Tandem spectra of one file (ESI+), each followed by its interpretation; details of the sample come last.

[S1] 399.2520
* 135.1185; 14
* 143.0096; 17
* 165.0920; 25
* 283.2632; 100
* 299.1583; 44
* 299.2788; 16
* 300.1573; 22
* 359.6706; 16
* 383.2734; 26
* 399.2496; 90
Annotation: Tentative composition C18H40O7P+. Some main peaks are unassigned, so the spectrum may be mixed. Retention 372 s.

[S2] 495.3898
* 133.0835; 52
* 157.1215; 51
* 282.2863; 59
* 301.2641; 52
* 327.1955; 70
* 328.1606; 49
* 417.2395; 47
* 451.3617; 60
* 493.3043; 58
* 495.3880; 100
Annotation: Tentative composition C26H55O8+. This scan alone may not settle the call. Some main peaks are unassigned, so the spectrum may be mixed. Retention 402 s.

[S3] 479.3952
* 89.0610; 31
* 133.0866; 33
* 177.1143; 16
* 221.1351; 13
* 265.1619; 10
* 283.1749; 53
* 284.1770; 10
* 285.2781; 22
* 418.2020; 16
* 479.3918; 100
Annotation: Tentative composition C26H55O7+. (p = 0.61). Retention 443 s.
Candidates for C26H54O7 [M+H]+, with the chance of each: 3,6,9,12,15,18-Hexaoxadotriacontan-1-ol, CCCCCCCCCCCCCCOCCOCCOCCOCCOCCOCCO, p=0.37 | CCCCCCCCCCOCCOCCOCCOCCOCCOCCCCCCO, p=0.05 | CCCCCCCCOCCOCCOCCOCCOCCOCCOCCCCCC, p=0.04 | not listed, p=0.54
Peaks: 265.1619 C12H25O6+ | 283.1749 C12H27O7+ | 285.2781 C18H37O2+ | 479.3918 C26H55O7+ (precursor)

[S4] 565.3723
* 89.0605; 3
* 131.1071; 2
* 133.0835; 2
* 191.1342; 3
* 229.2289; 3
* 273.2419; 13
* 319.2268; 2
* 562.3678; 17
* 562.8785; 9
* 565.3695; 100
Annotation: By mass alone: 89.0605 C4H9O2+. Commonly read as 89.0605 (polyethylene glycol unit), though other structures fit. No formula scored well. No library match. Retention 404 s.

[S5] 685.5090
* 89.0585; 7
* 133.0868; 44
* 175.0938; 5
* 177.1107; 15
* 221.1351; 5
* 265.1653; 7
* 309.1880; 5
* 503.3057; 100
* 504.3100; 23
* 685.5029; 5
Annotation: Ion C35H73O12+, likely [M+H]+ of C35H72O12; structure open. Class: Organooxygen compounds. (p = 0.84). Retention 411 s.
Candidates for C35H72O12 [M+H]+, with the chance of each: CCCCCCCCCCCCCOCCOCCOCCOCCOCCOCCOCCOCCOCCOCCOCCO, p=0.13 | CCCCCCCCCCCC(C)OCCOCCOCCOCCOCCOCCOCCOCCOCCOCCOCCO (in silico), p=0.08 | not listed, p=0.79
Peaks: 89.0585 C4H9O2+ | 133.0868 C6H13O3+ | 177.1107 C8H17O4+ | 221.1351 C17H17+ | 265.1653 C12H25O6+ | 503.3057 C22H47O12+ | 685.5029 C35H73O12+ (precursor)

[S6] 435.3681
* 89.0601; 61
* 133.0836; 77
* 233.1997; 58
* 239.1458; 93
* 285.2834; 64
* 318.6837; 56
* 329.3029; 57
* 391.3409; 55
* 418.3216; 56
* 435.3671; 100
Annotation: Composition C24H51O6+; not identified further. This scan alone may not settle the call. Some main peaks are unassigned, so the spectrum may be mixed. Retention 445 s.

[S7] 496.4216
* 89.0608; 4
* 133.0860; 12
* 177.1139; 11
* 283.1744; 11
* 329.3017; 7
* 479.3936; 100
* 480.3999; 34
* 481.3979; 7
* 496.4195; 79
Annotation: Tentatively 3,6,9,12,15,18-Hexaoxadotriacontan-1-ol, CCCCCCCCCCCCCCOCCOCCOCCOCCOCCOCCO or a related isomer (C26H54O7, [M+NH4]+). Class: Organooxygen compounds. (p = 0.64). Retention 443 s.
Candidates for C26H54O7 [M+NH4]+, with the chance of each: 3,6,9,12,15,18-Hexaoxadotriacontan-1-ol, CCCCCCCCCCCCCCOCCOCCOCCOCCOCCOCCO, p=0.64 | not listed, p=0.36
Peaks: 283.1744 C12H27O7+ | 479.3936 C26H55O7+ loss of NH3 | 496.4195 C26H58NO7+ (precursor)

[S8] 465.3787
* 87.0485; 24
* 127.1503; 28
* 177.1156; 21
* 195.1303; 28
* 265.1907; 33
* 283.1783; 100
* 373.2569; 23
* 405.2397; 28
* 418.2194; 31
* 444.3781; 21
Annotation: Tentative composition C25H53O7+. Some main peaks are unassigned, so the spectrum may be mixed. Retention 419 s.

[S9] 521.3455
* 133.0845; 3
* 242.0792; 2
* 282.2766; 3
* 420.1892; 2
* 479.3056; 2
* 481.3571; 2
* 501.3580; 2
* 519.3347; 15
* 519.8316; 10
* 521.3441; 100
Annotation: No formula scored well. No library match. Retention 404 s.

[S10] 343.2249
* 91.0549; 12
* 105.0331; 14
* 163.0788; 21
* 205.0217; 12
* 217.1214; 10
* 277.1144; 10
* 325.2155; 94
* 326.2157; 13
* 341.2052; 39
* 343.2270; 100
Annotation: Ion C20H32NaO3+, likely [M+Na]+ of C20H32O3; structure open. This scan alone may not settle the call. (p = 0.70). Retention 372 s.
Peaks: 91.0549 C7H7+ | 325.2155 C20H30NaO2+ loss of H2O | 343.2270 C20H32NaO3+ (precursor)

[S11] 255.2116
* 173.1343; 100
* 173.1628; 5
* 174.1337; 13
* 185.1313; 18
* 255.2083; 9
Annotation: Tentative composition C19H27+. May be an in-source fragment. (p = 0.81). Retention 393 s.
Peaks: 173.1343 C13H17+ loss of C6H10 | 185.1313 C14H17+ loss of C5H10 | 255.2083 C19H27+ (precursor)

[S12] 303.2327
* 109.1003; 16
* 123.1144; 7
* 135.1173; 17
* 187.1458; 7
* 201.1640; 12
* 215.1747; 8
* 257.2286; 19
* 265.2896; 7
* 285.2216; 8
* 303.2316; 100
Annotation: Composition C20H31O2+; not identified further. Retention 422 s.

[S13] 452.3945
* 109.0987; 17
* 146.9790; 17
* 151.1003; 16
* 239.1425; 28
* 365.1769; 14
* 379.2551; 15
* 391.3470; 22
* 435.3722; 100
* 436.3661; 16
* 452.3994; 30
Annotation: Tentative composition C24H54NO6+. This scan alone may not settle the call. Retention 445 s.

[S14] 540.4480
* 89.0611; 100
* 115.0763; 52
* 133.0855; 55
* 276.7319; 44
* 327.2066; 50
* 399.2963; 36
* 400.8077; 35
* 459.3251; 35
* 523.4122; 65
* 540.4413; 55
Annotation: Tentative composition C28H62NO8+. Retention 439 s.

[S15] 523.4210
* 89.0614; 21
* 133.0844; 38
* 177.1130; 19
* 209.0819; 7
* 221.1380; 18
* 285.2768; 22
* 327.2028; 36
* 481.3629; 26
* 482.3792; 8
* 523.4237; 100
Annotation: Tentative composition C28H59O8+. (p = 0.67). Retention 441 s.
Candidates for C28H58O8 [M+H]+, with the chance of each: CCCCCCCCCCCCCCOCCOCCOCCOCCOCCOCCOCCO, p=0.38 | CC(C)(C)OCCCCCCCCCCCCOCCOCCOCCOCCOCCOCCO, p=0.07 | CCCCCCCCOCCOCCOCCOCCOCCOCCOCCOCCCCCC, p=0.05 | CCCCCCCOCCOCCOCCOCCOCCOCCOCCOCCCCCCC, p=0.03 | not listed, p=0.47
Peaks: 285.2768 C18H37O2+ | 327.2028 C14H31O8+ | 523.4237 C28H59O8+ (precursor)

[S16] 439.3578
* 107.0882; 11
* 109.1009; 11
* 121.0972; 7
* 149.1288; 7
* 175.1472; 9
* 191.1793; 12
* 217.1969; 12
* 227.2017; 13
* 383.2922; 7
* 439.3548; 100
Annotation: Tentative composition C30H47O2+. Retention 376 s.

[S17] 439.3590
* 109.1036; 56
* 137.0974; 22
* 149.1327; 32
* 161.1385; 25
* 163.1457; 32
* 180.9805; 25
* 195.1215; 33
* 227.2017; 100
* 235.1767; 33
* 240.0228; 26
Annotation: No formula scored well. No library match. Retention 375 s.

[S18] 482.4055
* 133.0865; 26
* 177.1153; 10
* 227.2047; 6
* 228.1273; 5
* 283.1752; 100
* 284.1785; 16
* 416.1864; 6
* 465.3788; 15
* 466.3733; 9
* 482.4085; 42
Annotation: Ion C25H56NO7+, likely [M+NH4]+ of C25H52O7; structure open. Class: Organooxygen compounds. This scan alone may not settle the call. (p = 0.88). Retention 418 s.
Candidates for C25H52O7 [M+NH4]+, with the chance of each: CCCCCCCCCCCCCOCCOCCOCCOCCOCCOCCO, p=0.20 | CCCCCCCCCCCC(C)OCCOCCOCCOCCOCCOCCO (in silico), p=0.09 | not listed, p=0.71
Peaks: 283.1752 C12H27O7+ | 465.3788 C25H53O7+ loss of NH3 | 466.3733 C24H52NO7+ loss of CH4 | 482.4085 C25H56NO7+ (precursor)

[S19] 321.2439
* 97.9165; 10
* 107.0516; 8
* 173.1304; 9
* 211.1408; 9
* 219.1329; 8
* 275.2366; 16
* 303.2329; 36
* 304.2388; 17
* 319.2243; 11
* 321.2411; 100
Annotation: Tentative composition C20H33O3+. Retention 373 s.

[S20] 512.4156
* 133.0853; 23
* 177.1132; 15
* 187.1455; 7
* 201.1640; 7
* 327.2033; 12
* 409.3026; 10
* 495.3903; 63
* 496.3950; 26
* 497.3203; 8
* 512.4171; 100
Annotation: Tentatively Dodecylheptaglycol, CCCCCCCCCCCCOCCOCCOCCOCCOCCOCCOCCO or a related isomer (C26H54O8, [M+NH4]+). Class: Organooxygen compounds. This scan alone may not settle the call. (p = 0.63). Retention 402 s.
Candidates for C26H54O8 [M+NH4]+, with the chance of each: Dodecylheptaglycol, CCCCCCCCCCCCOCCOCCOCCOCCOCCOCCOCCO, p=0.63 | not listed, p=0.37
Peaks: 133.0853 C6H13O3+ | 177.1132 C8H17O4+ | 201.1640 C15H21+ | 327.2033 C14H31O8+ | 495.3903 C26H55O8+ loss of NH3 | 512.4171 C26H58NO8+ (precursor)

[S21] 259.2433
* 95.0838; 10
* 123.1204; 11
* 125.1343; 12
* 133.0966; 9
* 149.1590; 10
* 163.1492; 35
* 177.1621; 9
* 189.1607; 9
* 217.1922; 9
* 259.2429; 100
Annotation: Tentative composition C19H31+. Retention 437 s.

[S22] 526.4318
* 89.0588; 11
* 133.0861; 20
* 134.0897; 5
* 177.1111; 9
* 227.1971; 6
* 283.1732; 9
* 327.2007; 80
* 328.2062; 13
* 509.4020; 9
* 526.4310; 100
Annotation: Ion C27H60NO8+, likely [M+NH4]+ of C27H56O8; structure open. (p = 0.90). Retention 417 s.
Candidates for C27H56O8 [M+NH4]+, with the chance of each: CCCCCCCCCCCC(C)OCCOCCOCCOCCOCCOCCOCCO (in silico), p=0.07 | CCCCCCCCCCCCCOCCOCCOCCOCCOCCOCCOCCO, p=0.07 | not listed, p=0.86
Peaks: 283.1732 C12H27O7+ | 327.2007 C14H31O8+ | 509.4020 C27H57O8+ loss of NH3 | 526.4310 C27H60NO8+ (precursor)

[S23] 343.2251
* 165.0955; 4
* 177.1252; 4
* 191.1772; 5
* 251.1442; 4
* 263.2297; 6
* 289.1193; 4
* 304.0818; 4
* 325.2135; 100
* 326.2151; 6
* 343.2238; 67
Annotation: Ion C20H32NaO3+, likely [M+Na]+ of C20H32O3; structure open. This scan alone may not settle the call. (p = 0.76). Retention 376 s.
Peaks: 177.1252 C10H18NaO+ | 325.2135 C20H30NaO2+ loss of H2O | 343.2238 C20H32NaO3+ (precursor)

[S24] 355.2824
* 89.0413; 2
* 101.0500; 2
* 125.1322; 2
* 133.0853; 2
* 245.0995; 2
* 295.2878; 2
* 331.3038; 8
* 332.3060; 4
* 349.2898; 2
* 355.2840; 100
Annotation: Tentative composition C21H39O4+. This scan alone may not settle the call. Retention 424 s.

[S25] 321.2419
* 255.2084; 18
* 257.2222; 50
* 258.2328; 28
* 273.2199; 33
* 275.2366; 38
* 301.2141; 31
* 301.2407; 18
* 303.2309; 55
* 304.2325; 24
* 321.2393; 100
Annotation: Composition C20H33O3+; not identified further. Retention 372 s.

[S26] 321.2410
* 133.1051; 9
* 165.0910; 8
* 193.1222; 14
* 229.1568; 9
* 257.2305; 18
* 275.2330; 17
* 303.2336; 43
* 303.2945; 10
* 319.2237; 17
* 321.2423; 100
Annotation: Tentative composition C20H33O3+. Retention 375 s.

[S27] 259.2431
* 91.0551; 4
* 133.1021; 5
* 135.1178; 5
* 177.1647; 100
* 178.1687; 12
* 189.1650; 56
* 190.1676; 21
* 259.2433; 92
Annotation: Tentative composition C19H31+. This scan alone may not settle the call. (p = 0.86). Retention 444 s.
Peaks: 91.0551 C7H7+ | 133.1021 C10H13+ | 135.1178 C10H15+ | 177.1647 C13H21+ loss of C6H10 | 189.1650 C14H21+ loss of C5H10 | 259.2433 C19H31+ (precursor)

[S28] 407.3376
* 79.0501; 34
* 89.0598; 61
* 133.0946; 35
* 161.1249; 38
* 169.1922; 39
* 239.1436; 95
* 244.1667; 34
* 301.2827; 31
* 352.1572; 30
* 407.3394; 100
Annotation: Composition C22H47O6+; not identified further. This scan alone may not settle the call. Some main peaks are unassigned, so the spectrum may be mixed. Retention 403 s.

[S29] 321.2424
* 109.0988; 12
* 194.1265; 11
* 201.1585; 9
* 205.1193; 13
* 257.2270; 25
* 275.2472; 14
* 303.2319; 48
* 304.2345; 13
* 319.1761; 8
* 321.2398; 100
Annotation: Composition C20H33O3+; not identified further. Retention 376 s.

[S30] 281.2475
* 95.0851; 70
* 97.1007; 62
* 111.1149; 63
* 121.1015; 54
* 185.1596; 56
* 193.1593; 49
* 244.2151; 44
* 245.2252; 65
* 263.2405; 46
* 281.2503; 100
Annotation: Composition C18H33O2+; not identified further. Class: Fatty Acyls. (p = 0.99). Retention 372 s.
Peaks: 95.0851 C7H11+ | 97.1007 C7H13+ | 121.1015 C9H13+ | 193.1593 C13H21O+ loss of C5H12O | 245.2252 C18H29+ loss of 2 H2O | 281.2503 C18H33O2+ (precursor)

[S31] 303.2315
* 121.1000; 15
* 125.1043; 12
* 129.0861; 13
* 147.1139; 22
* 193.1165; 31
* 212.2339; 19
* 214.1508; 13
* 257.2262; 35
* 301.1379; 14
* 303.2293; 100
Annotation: Composition C20H31O2+; not identified further. Some main peaks are unassigned, so the spectrum may be mixed. Retention 433 s.

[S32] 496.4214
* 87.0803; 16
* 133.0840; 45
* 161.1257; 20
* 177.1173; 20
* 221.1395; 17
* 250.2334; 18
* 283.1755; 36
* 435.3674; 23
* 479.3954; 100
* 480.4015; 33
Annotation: Ion C26H58NO7+, likely [M+NH4]+ of C26H54O7; structure open. (p = 0.75). Retention 444 s.
Candidates for C26H54O7 [M+NH4]+, with the chance of each: 3,6,9,12,15,18-Hexaoxadotriacontan-1-ol, CCCCCCCCCCCCCCOCCOCCOCCOCCOCCOCCO, p=0.44 | not listed, p=0.56
Peaks: 87.0803 C5H11O+ | 283.1755 C12H27O7+ | 435.3674 C24H51O6+ loss of C2H7NO | 479.3954 C26H55O7+ loss of NH3

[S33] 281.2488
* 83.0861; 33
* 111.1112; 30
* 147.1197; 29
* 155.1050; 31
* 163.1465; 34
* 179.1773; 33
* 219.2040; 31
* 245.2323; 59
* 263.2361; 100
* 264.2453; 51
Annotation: Tentative composition C18H33O2+. Some main peaks are unassigned, so the spectrum may be mixed. Retention 442 s.

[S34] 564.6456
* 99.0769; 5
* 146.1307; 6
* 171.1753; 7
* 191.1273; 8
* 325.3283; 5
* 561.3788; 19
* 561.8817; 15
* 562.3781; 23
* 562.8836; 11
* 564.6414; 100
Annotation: By mass alone: 146.1307 C6H16N3O+. No formula scored well. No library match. Retention 452 s.

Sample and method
Organism: Homo sapiens
Acquired on: maXis
Preparation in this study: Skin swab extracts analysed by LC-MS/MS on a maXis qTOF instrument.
Material: skin swab extract
Study: skin swabs
Accession: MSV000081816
